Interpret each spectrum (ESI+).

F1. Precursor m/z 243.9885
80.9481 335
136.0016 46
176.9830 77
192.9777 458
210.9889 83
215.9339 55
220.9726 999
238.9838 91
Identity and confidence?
Likely inorganic or metal-containing ion. Elutes at 0.6 min.

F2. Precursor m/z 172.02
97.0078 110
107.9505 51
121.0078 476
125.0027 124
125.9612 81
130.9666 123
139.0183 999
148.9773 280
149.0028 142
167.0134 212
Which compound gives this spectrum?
Probably not a sample metabolite as such: calcium adduct ion, CaC6H11NCl+. Elutes at 0.9 min.

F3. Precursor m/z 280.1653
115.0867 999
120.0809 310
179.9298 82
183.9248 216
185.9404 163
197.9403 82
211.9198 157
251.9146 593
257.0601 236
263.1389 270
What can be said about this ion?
Fragments with one fitting formula: 120.0809 C8H10N+, 115.0867 C5H11N2O+. Often a marker: 120.0809 (phenylalanine immonium); isomers are possible. Elutes at 1.1 min.

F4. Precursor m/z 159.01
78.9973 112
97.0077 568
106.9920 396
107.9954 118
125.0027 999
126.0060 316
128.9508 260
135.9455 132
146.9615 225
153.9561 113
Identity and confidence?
Probably not a sample metabolite as such: calcium adduct ion, CaC6H5N3+. Elutes at 1.4 min.

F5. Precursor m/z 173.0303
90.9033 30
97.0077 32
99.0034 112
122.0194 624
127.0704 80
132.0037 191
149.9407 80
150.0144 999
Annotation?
Likely inorganic or metal-containing ion. This scan alone may not settle the call. Elutes at 1.5 min.

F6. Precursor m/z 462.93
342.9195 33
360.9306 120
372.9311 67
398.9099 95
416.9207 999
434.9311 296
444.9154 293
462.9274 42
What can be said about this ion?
Likely inorganic or metal-containing ion. Elutes at 1.5 min.

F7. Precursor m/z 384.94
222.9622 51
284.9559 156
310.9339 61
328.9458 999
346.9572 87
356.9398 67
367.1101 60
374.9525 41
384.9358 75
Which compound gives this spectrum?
Likely inorganic or metal-containing ion. Elutes at 1.7 min.

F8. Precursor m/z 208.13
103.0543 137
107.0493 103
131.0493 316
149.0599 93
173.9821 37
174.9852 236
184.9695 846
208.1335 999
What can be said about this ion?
Unassigned. Elutes at 1.8 min.

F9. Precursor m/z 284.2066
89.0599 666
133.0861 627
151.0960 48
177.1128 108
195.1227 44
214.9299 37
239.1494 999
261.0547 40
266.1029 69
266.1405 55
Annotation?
Unassigned. Elutes at 2.1 min.

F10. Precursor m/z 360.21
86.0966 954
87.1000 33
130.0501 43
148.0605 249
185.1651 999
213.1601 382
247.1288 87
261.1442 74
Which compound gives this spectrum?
Fragments with one fitting formula: 148.0605 C5H10NO4+, 86.0966 C5H12N+. Often a marker: 86.0966 (leucine or isoleucine immonium); isomers are possible. Elutes at 2.2 min.

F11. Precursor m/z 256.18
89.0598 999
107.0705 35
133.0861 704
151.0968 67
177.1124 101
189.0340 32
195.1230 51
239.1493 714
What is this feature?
No confident match or formula. Elutes at 2.2 min.

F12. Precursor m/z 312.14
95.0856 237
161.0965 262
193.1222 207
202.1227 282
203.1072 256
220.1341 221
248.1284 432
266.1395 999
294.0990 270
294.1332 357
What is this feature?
Fragments with one fitting formula: 95.0856 C7H11+. Elutes at 2.2 min.

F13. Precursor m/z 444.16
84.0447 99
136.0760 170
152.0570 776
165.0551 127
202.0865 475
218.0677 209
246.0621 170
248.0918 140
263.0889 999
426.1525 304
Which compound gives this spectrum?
Fragments with one fitting formula: 136.0760 C8H10NO+, 84.0447 C4H6NO+. Often a marker: 136.0760 (tyrosine immonium); isomers are possible. Elutes at 2.3 min.

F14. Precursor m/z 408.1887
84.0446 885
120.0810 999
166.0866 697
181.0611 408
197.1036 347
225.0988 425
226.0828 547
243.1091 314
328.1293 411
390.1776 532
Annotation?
Fragments with one fitting formula: 166.0866 C9H12NO2+, 120.0810 C8H10N+, 84.0446 C4H6NO+. Often a marker: 120.0810 (phenylalanine immonium), 84.0446 (glutamate or glutamine fragment); isomers are possible. Elutes at 2.5 min.

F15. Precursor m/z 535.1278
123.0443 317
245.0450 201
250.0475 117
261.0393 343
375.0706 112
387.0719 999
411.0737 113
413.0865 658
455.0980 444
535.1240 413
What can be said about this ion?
Fragments with one fitting formula: 123.0443 C7H7O2+. Elutes at 2.6 min.

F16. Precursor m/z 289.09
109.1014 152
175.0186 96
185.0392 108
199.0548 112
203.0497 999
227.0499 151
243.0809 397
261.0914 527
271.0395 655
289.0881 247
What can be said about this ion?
Probably not a sample metabolite as such: calcium adduct ion, CaC18H17O+. Elutes at 2.6 min.

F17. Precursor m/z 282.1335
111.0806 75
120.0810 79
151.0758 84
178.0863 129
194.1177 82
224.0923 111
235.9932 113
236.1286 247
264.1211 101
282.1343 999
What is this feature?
Fragments with one fitting formula: 151.0758 C9H11O2+, 120.0810 C8H10N+, 111.0806 C7H11O+. Often a marker: 120.0810 (phenylalanine immonium); isomers are possible. Elutes at 2.6 min.

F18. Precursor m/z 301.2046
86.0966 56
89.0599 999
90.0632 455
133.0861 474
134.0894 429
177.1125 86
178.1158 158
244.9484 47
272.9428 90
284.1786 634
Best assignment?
Ion formula probably C12H30NO7+. What was isolated is the M+1 isotope of that ion. Elutes at 2.8 min.

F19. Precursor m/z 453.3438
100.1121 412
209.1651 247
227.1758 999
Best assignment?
Possibly a dimer of the ion at 227.1758. Fragments with one fitting formula: 100.1121 C6H14N+. Elutes at 2.8 min.

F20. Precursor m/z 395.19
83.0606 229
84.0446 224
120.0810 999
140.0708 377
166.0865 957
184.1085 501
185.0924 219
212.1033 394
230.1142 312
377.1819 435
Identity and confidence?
Fragments with one fitting formula: 140.0708 C7H10NO2+, 120.0810 C8H10N+, 84.0446 C4H6NO+, 83.0606 C4H7N2+. Often a marker: 120.0810 (phenylalanine immonium), 84.0446 (glutamate or glutamine fragment); isomers are possible. Elutes at 2.8 min.

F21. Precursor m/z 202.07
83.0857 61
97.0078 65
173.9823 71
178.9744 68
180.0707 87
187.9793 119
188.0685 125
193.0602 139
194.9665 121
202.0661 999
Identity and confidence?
Unknown. Elutes at 2.9 min.

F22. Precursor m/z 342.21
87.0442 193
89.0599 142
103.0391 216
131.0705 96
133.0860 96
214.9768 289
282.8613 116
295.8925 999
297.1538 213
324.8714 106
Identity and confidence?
Fragments with one fitting formula: 133.0860 C6H13O3+, 131.0705 C6H11O3+, 103.0391 C4H7O3+, 89.0599 C4H9O2+, 87.0442 C4H7O2+. Elutes at 2.9 min.

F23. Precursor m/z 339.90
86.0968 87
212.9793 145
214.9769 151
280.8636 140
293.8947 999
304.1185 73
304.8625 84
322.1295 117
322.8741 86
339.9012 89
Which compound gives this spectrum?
Likely inorganic or metal-containing ion. Elutes at 3.0 min.

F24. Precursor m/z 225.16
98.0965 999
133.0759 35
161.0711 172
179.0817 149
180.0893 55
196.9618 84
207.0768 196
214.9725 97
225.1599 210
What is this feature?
Fragments with one fitting formula: 98.0965 C6H12N+. Elutes at 3.0 min.

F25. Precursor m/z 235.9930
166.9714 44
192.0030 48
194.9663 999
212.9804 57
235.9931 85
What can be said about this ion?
Likely inorganic or metal-containing ion. Elutes at 3.0 min.

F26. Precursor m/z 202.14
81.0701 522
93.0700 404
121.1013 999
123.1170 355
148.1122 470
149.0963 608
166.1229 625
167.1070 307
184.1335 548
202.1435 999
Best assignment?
Unassigned. Elutes at 3.0 min.

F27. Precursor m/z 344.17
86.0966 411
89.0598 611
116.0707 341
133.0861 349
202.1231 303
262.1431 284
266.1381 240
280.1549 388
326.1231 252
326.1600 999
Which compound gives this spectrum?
Fragments with one fitting formula: 133.0861 C6H13O3+, 116.0707 C5H10NO2+, 89.0598 C4H9O2+, 86.0966 C5H12N+. Often a marker: 133.0861 (polyethylene glycol unit), 89.0598 (polyethylene glycol unit), 86.0966 (leucine or isoleucine immonium); isomers are possible. Elutes at 3.1 min.

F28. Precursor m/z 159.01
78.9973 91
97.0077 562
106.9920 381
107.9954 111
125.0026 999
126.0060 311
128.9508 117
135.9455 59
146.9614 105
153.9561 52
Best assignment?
Probably not a sample metabolite as such: calcium adduct ion, CaC6H5N3+. Elutes at 3.1 min.

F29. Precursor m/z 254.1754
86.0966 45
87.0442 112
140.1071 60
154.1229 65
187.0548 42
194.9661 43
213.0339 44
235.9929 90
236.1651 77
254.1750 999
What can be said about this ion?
Fragments with one fitting formula: 154.1229 C9H16NO+, 140.1071 C8H14NO+, 87.0442 C4H7O2+, 86.0966 C5H12N+. Often a marker: 86.0966 (leucine or isoleucine immonium); isomers are possible. Elutes at 3.1 min.

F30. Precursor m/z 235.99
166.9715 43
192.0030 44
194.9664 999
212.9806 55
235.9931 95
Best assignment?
Likely inorganic or metal-containing ion. Elutes at 3.1 min.

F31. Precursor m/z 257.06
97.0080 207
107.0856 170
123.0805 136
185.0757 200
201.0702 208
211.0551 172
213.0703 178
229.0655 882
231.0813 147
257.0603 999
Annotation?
Fragments with one fitting formula: 123.0805 C8H11O+, 107.0856 C8H11+. Elutes at 3.1 min.

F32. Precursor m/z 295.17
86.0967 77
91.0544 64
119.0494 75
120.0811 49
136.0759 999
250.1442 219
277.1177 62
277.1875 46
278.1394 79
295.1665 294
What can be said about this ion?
Fragments with one fitting formula: 91.0544 C7H7+, 86.0967 C5H12N+. Elutes at 3.2 min.

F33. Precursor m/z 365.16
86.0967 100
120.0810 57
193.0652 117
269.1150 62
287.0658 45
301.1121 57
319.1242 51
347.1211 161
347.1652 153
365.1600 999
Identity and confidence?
Fragments with one fitting formula: 120.0810 C8H10N+, 86.0967 C5H12N+. Often a marker: 120.0810 (phenylalanine immonium), 86.0967 (leucine or isoleucine immonium); isomers are possible. Elutes at 3.2 min.

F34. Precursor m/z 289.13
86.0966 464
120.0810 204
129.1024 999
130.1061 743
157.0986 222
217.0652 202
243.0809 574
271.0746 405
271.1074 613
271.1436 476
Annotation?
Fragments with one fitting formula: 129.1024 C6H13N2O+, 120.0810 C8H10N+, 86.0966 C5H12N+. Often a marker: 120.0810 (phenylalanine immonium), 86.0966 (leucine or isoleucine immonium); isomers are possible. Elutes at 3.3 min.

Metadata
Study organism: Pseudonitzschia
Mass spectrometer: Q-Exactive
This injection: extract: unfiltered; setting: coastal seawater site; material: coastal seawater dissolved organic matter
Study: Pseudonitzschia Metabolomes
Tags: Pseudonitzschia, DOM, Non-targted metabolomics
